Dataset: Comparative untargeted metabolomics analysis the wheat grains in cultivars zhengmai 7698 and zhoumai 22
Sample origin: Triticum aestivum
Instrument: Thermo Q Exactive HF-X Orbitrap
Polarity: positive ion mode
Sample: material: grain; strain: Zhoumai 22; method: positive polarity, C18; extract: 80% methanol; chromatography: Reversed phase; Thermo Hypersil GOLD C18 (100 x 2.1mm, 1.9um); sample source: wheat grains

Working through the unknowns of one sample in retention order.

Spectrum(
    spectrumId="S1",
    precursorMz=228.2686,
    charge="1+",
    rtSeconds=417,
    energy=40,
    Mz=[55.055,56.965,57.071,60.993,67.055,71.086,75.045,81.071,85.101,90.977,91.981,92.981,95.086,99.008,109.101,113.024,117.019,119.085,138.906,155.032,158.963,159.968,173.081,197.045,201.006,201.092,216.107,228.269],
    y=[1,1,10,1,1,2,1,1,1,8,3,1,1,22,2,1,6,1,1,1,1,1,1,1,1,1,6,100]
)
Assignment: Best ion formula, uncertain: C15H34N+.

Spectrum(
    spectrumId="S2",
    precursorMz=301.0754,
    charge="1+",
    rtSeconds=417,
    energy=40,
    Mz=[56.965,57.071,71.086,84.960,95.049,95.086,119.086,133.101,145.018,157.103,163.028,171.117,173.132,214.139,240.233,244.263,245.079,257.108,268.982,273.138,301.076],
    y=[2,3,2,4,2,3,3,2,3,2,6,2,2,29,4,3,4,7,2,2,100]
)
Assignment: Best ion formula, uncertain: C18H15NaOP+. Another ion of the same compound would help confirm this. The spectrum may be mixed.

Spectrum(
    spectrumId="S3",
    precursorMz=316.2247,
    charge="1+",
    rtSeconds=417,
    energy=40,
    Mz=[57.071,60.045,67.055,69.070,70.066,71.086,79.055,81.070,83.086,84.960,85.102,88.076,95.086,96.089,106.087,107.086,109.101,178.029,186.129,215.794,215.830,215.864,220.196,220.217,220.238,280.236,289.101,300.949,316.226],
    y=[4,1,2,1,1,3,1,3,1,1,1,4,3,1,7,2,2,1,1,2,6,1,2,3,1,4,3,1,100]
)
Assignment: Fragments with one fitting formula: 109.101 C8H13+, 107.086 C8H11+, 106.087 C4H12NO2+, 95.086 C7H11+, 88.076 C4H10NO+, 85.102 C6H13+, 83.086 C6H11+, 81.070 C6H9+, 79.055 C6H7+, 71.086 C5H11+, 70.066 C4H8N+, 69.070 C5H9+, 67.055 C5H7+, 60.045 C2H6NO+, 57.071 C4H9+. Commonly read as 70.066 (proline immonium), though other structures fit. No confident formula. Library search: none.

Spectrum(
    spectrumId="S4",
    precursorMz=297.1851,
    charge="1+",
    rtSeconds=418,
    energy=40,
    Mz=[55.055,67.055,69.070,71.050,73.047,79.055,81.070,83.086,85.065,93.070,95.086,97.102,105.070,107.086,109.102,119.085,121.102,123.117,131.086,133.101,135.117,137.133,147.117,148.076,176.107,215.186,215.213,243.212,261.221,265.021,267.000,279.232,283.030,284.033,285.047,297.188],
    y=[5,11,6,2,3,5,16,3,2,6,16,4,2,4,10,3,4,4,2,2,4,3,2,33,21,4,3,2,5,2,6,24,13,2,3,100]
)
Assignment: Reads as magnesium adduct ion (MgC14H29N2OS+). A better scan would help confirm this. The spectrum may be mixed.

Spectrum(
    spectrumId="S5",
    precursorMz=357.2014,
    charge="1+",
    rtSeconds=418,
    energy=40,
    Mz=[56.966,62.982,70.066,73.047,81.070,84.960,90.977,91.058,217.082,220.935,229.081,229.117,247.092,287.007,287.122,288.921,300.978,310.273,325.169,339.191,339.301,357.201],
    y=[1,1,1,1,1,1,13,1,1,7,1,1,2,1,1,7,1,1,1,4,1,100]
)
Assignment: Precursor loses H2O to 339.191. Fragments with one fitting formula: 70.066 C4H8N+. No confident formula. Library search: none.

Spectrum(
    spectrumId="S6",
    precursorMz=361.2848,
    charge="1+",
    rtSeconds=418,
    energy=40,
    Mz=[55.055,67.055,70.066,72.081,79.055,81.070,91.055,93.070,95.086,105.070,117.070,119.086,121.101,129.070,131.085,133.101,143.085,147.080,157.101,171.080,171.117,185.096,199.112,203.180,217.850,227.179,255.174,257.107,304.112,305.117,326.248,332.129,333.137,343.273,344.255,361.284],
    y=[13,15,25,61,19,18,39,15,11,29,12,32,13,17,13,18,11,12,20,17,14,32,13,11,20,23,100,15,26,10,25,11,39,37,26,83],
    label=["C4H7+","C5H7+","C4H8N+","C4H10N+","C6H7+","C6H9+","C7H7+","C7H9+","C7H11+","C8H9+","C9H9+","C9H11+","C9H13+","C10H9+","C10H11+","C10H13+","","C10H11O+","C12H13+","C12H11O+","C13H15+","C13H13O+","","C15H23+","","C17H23+","","","","","C22H32NO+ (H2O + NH3 lost)","","","","","precursor"]
)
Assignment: Best ion formula, uncertain: C22H37N2O2+. This spectrum alone may not be enough to confirm it. The spectrum may be mixed.

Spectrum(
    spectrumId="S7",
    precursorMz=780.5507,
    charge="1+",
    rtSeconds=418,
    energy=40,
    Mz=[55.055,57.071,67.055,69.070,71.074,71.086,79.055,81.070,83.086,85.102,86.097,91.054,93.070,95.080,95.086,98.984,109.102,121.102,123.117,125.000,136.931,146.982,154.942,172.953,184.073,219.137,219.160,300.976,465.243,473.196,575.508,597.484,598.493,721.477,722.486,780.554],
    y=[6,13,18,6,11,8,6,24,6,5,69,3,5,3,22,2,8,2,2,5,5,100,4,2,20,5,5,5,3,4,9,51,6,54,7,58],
    label=["C4H7+","C4H9+","C5H7+","C5H9+","","C5H11+","C6H7+","C6H9+","C6H11+","C6H13+","C5H12N+","","C7H9+","","C7H11+","","C8H13+","","","","","C2H5NaO4P+","","","","C12H20NaO2+","C11H23O4+","","","","","","","","","precursor"]
)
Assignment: Likely formula C42H80NO8P ([M+Na]+, ion C42H80NNaO8P+).

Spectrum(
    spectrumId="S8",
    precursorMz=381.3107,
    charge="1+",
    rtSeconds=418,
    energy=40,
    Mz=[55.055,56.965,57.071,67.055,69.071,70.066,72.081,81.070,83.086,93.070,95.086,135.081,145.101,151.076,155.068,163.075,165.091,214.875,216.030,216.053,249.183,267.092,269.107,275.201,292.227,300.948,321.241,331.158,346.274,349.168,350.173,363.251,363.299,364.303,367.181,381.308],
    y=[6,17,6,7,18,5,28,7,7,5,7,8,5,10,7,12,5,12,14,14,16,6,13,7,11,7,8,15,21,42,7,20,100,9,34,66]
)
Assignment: Best ion formula, uncertain: C22H41N2O3+. Another ion of the same compound would help confirm this. The spectrum may be mixed.

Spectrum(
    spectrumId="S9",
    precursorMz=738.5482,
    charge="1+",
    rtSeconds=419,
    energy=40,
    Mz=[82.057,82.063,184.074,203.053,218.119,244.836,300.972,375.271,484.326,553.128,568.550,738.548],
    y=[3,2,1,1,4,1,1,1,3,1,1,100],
    label=["","C3H9NNa+","","C6H12NaO6+","C13H16NO2+","","","","C24H47NNaO7+","","","precursor"]
)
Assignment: Likely the lipid HexCer 34:1;O3 (C40H77NO9, [M+Na]+). A better scan would help confirm this.

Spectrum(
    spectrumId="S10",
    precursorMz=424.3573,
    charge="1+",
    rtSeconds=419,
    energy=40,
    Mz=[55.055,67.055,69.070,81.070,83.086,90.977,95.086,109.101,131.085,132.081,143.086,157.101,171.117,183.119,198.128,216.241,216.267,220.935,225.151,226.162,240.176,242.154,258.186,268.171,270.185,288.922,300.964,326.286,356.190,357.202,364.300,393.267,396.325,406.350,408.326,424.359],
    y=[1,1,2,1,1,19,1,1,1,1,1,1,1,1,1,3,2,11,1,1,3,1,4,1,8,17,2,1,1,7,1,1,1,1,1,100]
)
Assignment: Best ion formula, uncertain: C29H46NO+. Another ion of the same compound would help confirm this.

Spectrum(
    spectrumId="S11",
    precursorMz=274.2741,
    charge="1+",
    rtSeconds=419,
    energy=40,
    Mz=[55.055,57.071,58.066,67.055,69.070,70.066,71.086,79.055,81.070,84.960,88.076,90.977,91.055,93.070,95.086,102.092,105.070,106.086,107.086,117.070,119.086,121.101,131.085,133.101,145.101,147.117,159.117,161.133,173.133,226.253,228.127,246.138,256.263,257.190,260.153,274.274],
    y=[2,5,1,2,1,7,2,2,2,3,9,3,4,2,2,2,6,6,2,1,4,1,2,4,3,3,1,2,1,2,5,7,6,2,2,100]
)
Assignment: The ion is C16H36NO2+.

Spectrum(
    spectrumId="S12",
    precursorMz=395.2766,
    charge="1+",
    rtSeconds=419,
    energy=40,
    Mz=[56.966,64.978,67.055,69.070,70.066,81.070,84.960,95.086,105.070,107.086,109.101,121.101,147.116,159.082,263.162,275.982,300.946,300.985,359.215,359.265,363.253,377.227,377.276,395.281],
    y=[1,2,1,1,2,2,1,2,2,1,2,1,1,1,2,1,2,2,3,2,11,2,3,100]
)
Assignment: Precursor loses CH4O to 363.253. Fragments with one fitting formula: 121.101 C9H13+, 109.101 C8H13+, 107.086 C8H11+, 105.070 C8H9+, 95.086 C7H11+, 81.070 C6H9+, 70.066 C4H8N+, 69.070 C5H9+, 67.055 C5H7+. Commonly read as 70.066 (proline immonium), though other structures fit. No confident formula. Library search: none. The spectrum may be mixed.

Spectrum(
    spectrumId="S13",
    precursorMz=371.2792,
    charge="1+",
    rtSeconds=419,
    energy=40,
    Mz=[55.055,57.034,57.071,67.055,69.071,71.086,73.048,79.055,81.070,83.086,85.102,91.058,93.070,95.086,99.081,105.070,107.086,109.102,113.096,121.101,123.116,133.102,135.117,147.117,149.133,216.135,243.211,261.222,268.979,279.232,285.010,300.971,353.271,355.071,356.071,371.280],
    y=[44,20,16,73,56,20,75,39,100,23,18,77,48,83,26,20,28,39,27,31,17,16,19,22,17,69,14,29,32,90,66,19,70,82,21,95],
    label=["C4H7+","C3H5O+","C4H9+","C5H7+","C5H9+","C5H11+","","C6H7+","C6H9+","C6H11+","C6H13+","","C7H9+","C7H11+","C6H11O+","C8H9+","C8H11+","C8H13+","C7H13O+","C9H13+","C9H15+","C10H13+","C10H15+","C11H15+","C11H17+","","C18H27+","C18H29O+","","C18H31O2+ (C3H8O3 lost)","","","C21H37O4+ (H2O lost)","","","precursor"]
)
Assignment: Likely the lipid MG 18:2;O (C21H38O5, [M+H]+).

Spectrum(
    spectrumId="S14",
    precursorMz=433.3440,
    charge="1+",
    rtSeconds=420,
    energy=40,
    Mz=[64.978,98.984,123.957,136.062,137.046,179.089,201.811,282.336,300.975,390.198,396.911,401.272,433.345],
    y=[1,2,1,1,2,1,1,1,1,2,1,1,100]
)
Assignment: Best ion formula, uncertain: C29H46NaO+. Another ion of the same compound would help confirm this.

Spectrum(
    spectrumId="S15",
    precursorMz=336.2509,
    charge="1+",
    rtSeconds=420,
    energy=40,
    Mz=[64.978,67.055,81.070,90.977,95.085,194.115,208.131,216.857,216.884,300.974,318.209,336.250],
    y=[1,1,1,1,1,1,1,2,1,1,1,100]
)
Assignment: Best ion formula, uncertain: C18H35NNaO3+. A better scan would help confirm this.

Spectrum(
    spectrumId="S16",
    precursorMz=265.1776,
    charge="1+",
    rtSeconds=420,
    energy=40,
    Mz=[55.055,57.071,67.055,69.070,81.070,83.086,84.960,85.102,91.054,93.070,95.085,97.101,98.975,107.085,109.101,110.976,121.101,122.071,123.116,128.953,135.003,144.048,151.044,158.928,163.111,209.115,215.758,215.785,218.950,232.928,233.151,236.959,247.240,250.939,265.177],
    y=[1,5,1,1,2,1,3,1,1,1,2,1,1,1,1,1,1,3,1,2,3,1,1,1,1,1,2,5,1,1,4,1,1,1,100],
    label=["C4H7+","C4H9+","C5H7+","C5H9+","C6H9+","C6H11+","","C6H13+","C7H7+","C7H9+","C7H11+","C7H13+","","C8H11+","C8H13+","","C9H13+","","C9H15+","","","","","","","C10H18NaO3+ (C4H8 lost)","","","","","C13H22NaO2+ (CH4O lost)","","","","precursor"]
)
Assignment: Best ion formula, uncertain: C14H26NaO3+.
